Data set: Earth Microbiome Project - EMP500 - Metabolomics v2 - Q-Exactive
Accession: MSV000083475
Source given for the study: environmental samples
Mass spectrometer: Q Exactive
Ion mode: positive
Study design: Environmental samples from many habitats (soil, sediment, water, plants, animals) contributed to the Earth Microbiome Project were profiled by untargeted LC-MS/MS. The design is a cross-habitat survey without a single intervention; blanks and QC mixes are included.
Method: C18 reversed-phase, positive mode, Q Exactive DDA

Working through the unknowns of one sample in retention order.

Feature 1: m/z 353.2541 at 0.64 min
strong (>30%): 126.091 [C7H12NO+] 353.256 [precursor]
medium (5-30%): 85.076 [C4H9N2+] 169.097 [C8H13N2O2+ (loss of C10H20N2O)] 211.108 [C10H15N2O3+ (loss of C8H18N2)] 254.186 [C13H24N3O2+ (loss of C5H9NO)] 325.260 [C17H33N4O2+ (loss of CO)]
weak (<5%): 100.076 [C5H10NO+] 138.091 [C8H12NO+] 180.102 [C10H14NO2+ (loss of C8H19N3O)]
Assignment: Best ion formula, uncertain: C18H33N4O3+. Confidence 0.53.

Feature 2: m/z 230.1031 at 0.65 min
strong (>30%): 170.081 [C8H12NO3+ (loss of C2H4O2)] 202.109 212.092 [C10H14NO4+ (loss of H2O)] 230.103 [precursor]
medium (5-30%): 98.060 [C5H8NO+ (loss of C5H8O4)] 100.076 [C5H10NO+ (loss of C5H6O4)] 127.032 142.086 [C7H12NO2+ (loss of C3H4O3)] 158.081 [C7H12NO3+ (loss of C3H4O2)] 186.106
Assignment: Best ion formula, uncertain: C10H16NO5+. The call may need more than this one scan. Confidence 0.73.

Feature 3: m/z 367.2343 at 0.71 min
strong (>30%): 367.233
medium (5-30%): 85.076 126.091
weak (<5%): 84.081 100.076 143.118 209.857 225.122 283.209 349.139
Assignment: Fragments with one fitting formula: 143.118 C7H15N2O+, 126.091 C7H12NO+, 100.076 C5H10NO+, 85.076 C4H9N2+, 84.081 C5H10N+. Formula candidates: C18H31N4O4+ (63% of fragment height).

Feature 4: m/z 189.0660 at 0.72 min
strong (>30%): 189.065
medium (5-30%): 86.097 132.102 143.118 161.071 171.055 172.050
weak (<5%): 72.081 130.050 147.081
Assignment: Likely formula C10H8N2O2 ([M+H]+, ion C10H9N2O2+).

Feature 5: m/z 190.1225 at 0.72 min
strong (>30%): 190.122 [precursor]
medium (5-30%): 147.104 [C10H13N+•]
weak (<5%): 60.081 [C3H10N+ (loss of C9H6O)] 87.100 146.096 [C10H12N+ (loss of C2H4O)] 162.075 172.039 172.060 172.087 175.099 [C11H13NO+•]
Assignment: Likely formula C12H15NO ([M+H]+, ion C12H16NO+). Confidence 0.79.

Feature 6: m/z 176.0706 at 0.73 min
strong (>30%): 176.069 [precursor]
medium (5-30%): 120.044 [C7H6NO+ (loss of C3H4O)] 130.065 [C9H8N+ (loss of CH2O2)] 132.044 [C8H6NO+ (loss of C2H4O)] 132.080 [C9H10N+ (loss of CO2)] 134.060 [C8H8NO+ (loss of C2H2O)] 148.038 [C8H6NO2+ (loss of C2H4)] 148.075 [C9H10NO+ (loss of CO)] 148.111 158.059 [C10H8NO+ (loss of H2O)]
Assignment: Likely formula C10H9NO2 ([M+H]+, ion C10H10NO2+). Confidence 0.80.
Chance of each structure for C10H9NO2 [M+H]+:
  5-Hydroxyindoleacetaldehyde, O=CCc1c[nH]c2ccc(O)cc12 7%
  ON=C1c2ccccc2OC12CC2 4%
  not listed 89%

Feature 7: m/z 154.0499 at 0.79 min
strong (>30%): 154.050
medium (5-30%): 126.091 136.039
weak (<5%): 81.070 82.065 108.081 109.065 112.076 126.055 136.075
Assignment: Likely formula C7H7NO3 ([M+H]+, ion C7H8NO3+).

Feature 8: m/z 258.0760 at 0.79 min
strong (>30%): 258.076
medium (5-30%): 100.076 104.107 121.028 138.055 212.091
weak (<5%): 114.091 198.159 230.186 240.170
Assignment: Best ion formula, uncertain: C14H12NO4+.

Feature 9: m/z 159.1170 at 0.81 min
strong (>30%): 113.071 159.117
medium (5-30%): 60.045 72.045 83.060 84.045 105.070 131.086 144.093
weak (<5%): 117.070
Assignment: The ion is C12H15+. Another ion of the same compound would help confirm this.

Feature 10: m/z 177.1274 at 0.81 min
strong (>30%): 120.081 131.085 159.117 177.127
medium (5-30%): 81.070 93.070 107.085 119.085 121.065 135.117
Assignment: Precursor loses C2H6O to 131.085, C4H8 to 121.065. Fragments with one fitting formula: 131.085 C10H11+, 121.065 C8H9O+, 120.081 C8H10N+, 119.085 C9H11+, 107.085 C8H11+, 93.070 C7H9+, 81.070 C6H9+.

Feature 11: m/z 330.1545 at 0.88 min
strong (>30%): 70.065 [C4H8N+] 217.118 252.124 [C13H18NO4+ (loss of C2H6O3)] 330.155 [precursor]
medium (5-30%): 86.097 [C5H12N+] 107.085 [C8H11+] 118.050 [C4H8NO3+] 190.123 [C12H16NO+ (loss of C3H8O6)] 298.129 [C14H20NO6+ (loss of CH4O)] 312.143 [C15H22NO6+ (loss of H2O)]
Assignment: Best ion formula, uncertain: C15H24NO7+. Confidence 0.85.

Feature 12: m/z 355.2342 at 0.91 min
strong (>30%): 355.234 [precursor]
medium (5-30%): 84.081 [C5H10N+] 155.118 [C8H15N2O+] 184.097 [C9H14NO3+ (loss of C8H17N3O)]
weak (<5%): 99.091 [C5H11N2+] 100.076 [C5H10NO+] 112.112 [C7H14N+] 129.139 [C7H17N2+] 172.145 [C8H18N3O+ (loss of C9H13NO3)] 183.112 [C9H15N2O2+ (loss of C8H16N2O2)]
Assignment: Best ion formula, uncertain: C17H31N4O4+. Confidence 0.57.

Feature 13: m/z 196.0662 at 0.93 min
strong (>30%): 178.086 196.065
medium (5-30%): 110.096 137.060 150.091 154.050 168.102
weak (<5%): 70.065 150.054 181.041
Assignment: Fragments with one fitting formula: 150.091 C9H12NO+.

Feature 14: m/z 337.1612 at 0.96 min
strong (>30%): 164.093 [C7H10N5+ (loss of C7H11NO4)] 174.076 [C7H12NO4+ (loss of C7H9N5)]
weak (<5%): 60.045 [C2H6NO+] 70.065 72.045 84.045 100.076 114.055 [C5H8NO2+] 120.081 132.065 [C5H10NO3+]
Assignment: Likely formula C14H20N6O4 ([M+H]+, ion C14H21N6O4+). Likely class: Purine nucleosides. Confidence 0.75.
Chance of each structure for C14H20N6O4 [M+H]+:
  Puromycin E, CC(=O)NC1C(CO)OC(n2cnc3c(N(C)C)ncnc32)C1O 29%
  CN(C)c1ncnc2c1ncn2C1OC(CO)C(CC(N)=O)C1O 13%
  CC(=O)OC1C(N)C(CO)OC1n1cnc2c(N(C)C)ncnc21 (in silico) 5%
  not listed 53%

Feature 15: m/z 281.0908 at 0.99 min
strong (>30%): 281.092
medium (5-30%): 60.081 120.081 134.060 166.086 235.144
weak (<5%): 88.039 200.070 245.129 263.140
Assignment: Fragments with one fitting formula: 120.081 C8H10N+, 88.039 C3H6NO2+.

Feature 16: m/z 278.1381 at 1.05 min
strong (>30%): 278.139 [precursor]
medium (5-30%): 120.081 [C8H10N+ (loss of C7H10O4)] 214.122 [C14H16NO+ (loss of CH2O2 + H2O)] 232.134 [C14H18NO2+ (loss of CH2O2)] 260.128 [C15H18NO3+ (loss of H2O)]
weak (<5%): 121.084 166.087 [C9H12NO2+ (loss of C6H8O2)] 234.149 [C14H20NO2+ (loss of CO2)] 260.018 260.166
Assignment: Likely formula C15H19NO4 ([M+H]+, ion C15H20NO4+). Likely class: Carboxylic acids and derivatives. Confidence 0.77.
Chance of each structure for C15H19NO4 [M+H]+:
  CC(C)CC(=O)C(=O)NC(Cc1ccccc1)C(=O)O (in silico) 17%
  not listed 83%

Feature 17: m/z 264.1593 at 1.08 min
strong (>30%): 264.159 [precursor]
medium (5-30%): 128.071 [C6H10NO2+ (loss of C9H12O)] 246.113 246.150 [C15H20NO2+ (loss of H2O)]
weak (<5%): 86.097 [C5H12N+ (loss of C10H10O3)] 87.100 134.097 [C9H12N+ (loss of C6H10O3)] 148.076 [C9H10NO+ (loss of C6H12O2)] 218.118 [C13H16NO2+ (loss of C2H6O)] 246.040
Assignment: Likely formula C15H21NO3 ([M+H]+, ion C15H22NO3+). Confidence 0.71.

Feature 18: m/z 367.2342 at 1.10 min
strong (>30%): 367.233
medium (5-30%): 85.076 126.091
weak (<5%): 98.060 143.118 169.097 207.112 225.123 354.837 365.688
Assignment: Formula candidates: C18H31N4O4+ (70% of fragment height). Top candidate: [M+H]+ of C18H30N4O4. Under C18H31N4O4+: assigned ions: 225.123 C11H17N2O3+, 207.112 C11H15N2O2+, 169.097 C8H13N2O2+, 143.118 C7H15N2O+, 126.091 C7H12NO+, 98.060 C5H8NO+, 85.076 C4H9N2+.

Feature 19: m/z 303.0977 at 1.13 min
strong (>30%): 213.102 [C13H13N2O+ (loss of C2H2O4)] 259.107 [C14H15N2O3+ (loss of CO2)]
medium (5-30%): 168.080 [C12H10N+ (loss of C3H5NO5)] 170.060 [C11H8NO+ (loss of C4H7NO4)] 180.081 [C13H10N+ (loss of C2H5NO5)] 186.092 [C12H12NO+ (loss of C3H3NO4)] 195.091 [C13H11N2+ (loss of C2H4O5)] 196.075 [C13H10NO+ (loss of C2H5NO4)] 242.081 [C14H12NO3+ (loss of CH3NO2)] 303.097 [precursor]
Assignment: Best ion formula, uncertain: C15H15N2O5+. Confidence 0.75.

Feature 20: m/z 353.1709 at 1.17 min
strong (>30%): 353.171 [precursor]
medium (5-30%): 126.055 [C6H8NO2+] 230.118 [C14H16NO2+ (loss of C3H9NO4)] 247.145 [C14H19N2O2+ (loss of C3H6O4)] 275.139 [C15H19N2O3+ (loss of C2H6O3)] 293.149 [C15H21N2O4+ (loss of C2H4O2)] 307.165 [C16H23N2O4+ (loss of CH2O2)] 335.161
weak (<5%): 107.085 [C8H11+] 136.075 [C8H10NO+]
Assignment: Best ion formula, uncertain: C17H25N2O6+. Confidence 0.73.

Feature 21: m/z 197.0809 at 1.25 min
strong (>30%): 95.086 [C7H11+ (loss of C3H2O4)] 109.065 [C7H9O+ (loss of C3H4O3)] 123.080 [C8H11O+ (loss of C2H2O3)] 133.065 [C9H9O+ (loss of CH2O2 + H2O)] 137.060 [C8H9O2+ (loss of C2H4O2)] 137.096 151.075 [C9H11O2+ (loss of CH2O2)] 152.107 179.070 [C10H11O3+ (loss of H2O)] 180.102
Assignment: The ion is C10H13O4+. Confidence 1.00.
Chance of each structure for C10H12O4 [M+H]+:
  Cantharidin, CC12C(=O)OC(=O)C1(C)C1CCC2O1 48%
  not listed 52%

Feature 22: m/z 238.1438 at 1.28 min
strong (>30%): 238.143 [precursor]
medium (5-30%): 148.112 [C10H14N+ (loss of C3H6O3)] 192.101 [C11H14NO2+ (loss of C2H6O)] 202.122 [C13H16NO+ (loss of 2 H2O)] 220.061 220.096 220.133 [C13H18NO2+ (loss of H2O)]
weak (<5%): 152.071 [C8H10NO2+ (loss of C5H10O)] 192.065 192.137 [C12H18NO+ (loss of CH2O2)]
Assignment: Likely formula C13H19NO3 ([M+H]+, ion C13H20NO3+). Confidence 0.84.

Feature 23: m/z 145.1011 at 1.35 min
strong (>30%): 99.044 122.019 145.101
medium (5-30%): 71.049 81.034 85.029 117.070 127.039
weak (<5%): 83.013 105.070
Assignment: Best ion formula, uncertain: C11H13+. Some main peaks are unassigned, so the spectrum may be mixed.

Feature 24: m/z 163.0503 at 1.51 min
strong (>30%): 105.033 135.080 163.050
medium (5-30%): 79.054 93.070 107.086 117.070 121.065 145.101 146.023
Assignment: Likely formula C8H6N2O2 ([M+H]+, ion C8H7N2O2+).

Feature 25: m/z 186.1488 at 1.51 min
strong (>30%): 126.128 [C8H16N+ (loss of C2H4O2)] 186.149 [precursor]
medium (5-30%): 85.028 [C4H5O2+ (loss of C6H15N)] 96.044 [C5H6NO+ (loss of C5H14O)] 114.055 [C5H8NO2+ (loss of C5H12)] 158.060
weak (<5%): 81.070 126.054 140.107 [C8H14NO+ (loss of C2H6O)] 168.102
Assignment: Likely formula C10H19NO2 ([M+H]+, ion C10H20NO2+). Confidence 0.82.

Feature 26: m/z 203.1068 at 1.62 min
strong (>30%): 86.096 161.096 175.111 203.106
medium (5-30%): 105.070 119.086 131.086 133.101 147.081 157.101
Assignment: Precursor loses CO to 175.111, C2H2O to 161.096, CH2O2 to 157.101. Fragments with one fitting formula: 157.101 C12H13+, 131.086 C10H11+, 119.086 C9H11+, 105.070 C8H9+, 86.096 C5H12N+.

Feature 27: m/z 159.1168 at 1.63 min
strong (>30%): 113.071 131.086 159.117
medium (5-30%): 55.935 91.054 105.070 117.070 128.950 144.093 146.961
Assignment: The ion is C12H15+. This scan alone may not settle the call.

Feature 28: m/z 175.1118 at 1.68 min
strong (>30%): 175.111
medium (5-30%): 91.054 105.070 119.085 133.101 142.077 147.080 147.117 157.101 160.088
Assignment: Precursor loses H2O to 157.101, C2H4 to 147.080. Fragments with one fitting formula: 157.101 C12H13+, 119.085 C9H11+, 105.070 C8H9+, 91.054 C7H7+.

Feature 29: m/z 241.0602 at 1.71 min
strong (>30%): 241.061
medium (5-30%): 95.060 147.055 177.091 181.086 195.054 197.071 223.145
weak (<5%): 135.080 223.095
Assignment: Best ion formula, uncertain: C13H9N2O3+. This scan alone may not settle the call.

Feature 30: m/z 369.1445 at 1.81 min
strong (>30%): 369.145 [precursor]
medium (5-30%): 185.092 [C8H13N2O3+ (loss of C12H8O2)] 227.102 [C10H15N2O4+ (loss of C10H6O)]
weak (<5%): 70.065 [C4H8N+] 167.035 [C8H7O4+]
Assignment: Best ion formula, uncertain: C20H21N2O5+. Confidence 0.65.

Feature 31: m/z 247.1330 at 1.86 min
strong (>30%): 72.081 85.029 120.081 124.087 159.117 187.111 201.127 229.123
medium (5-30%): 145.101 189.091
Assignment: Precursor loses H2O to 229.123, CH2O2 to 201.127, C2H4O2 to 187.111. Fragments with one fitting formula: 124.087 C6H10N3+, 85.029 C4H5O2+, 72.081 C4H10N+.

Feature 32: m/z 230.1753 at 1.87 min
strong (>30%): 170.154 [C10H20NO+ (loss of C2H4O2)] 230.175 [precursor]
medium (5-30%): 60.081 [C3H10N+ (loss of C9H14O3)] 70.065 [C4H8N+ (loss of C8H16O3)] 84.081 [C5H10N+ (loss of C7H14O3)] 88.039 [C3H6NO2+ (loss of C9H18O)] 127.033 152.143 [C10H18N+ (loss of C2H6O3)] 186.106 212.165 [C12H22NO2+ (loss of H2O)]
Assignment: Best ion formula, uncertain: C12H24NO3+. Confidence 0.80.

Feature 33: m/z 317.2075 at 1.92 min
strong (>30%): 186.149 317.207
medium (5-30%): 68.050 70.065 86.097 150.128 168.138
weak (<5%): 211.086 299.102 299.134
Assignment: Fragments with one fitting formula: 168.138 C10H18NO+, 150.128 C10H16N+, 86.097 C5H12N+, 70.065 C4H8N+, 68.050 C4H6N+. Formula candidates: C15H29N2O5+ (77% of fragment height).

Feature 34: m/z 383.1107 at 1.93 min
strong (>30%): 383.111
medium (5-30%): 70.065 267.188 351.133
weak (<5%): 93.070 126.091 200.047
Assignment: Fragments with one fitting formula: 126.091 C7H12NO+, 93.070 C7H9+, 70.065 C4H8N+.
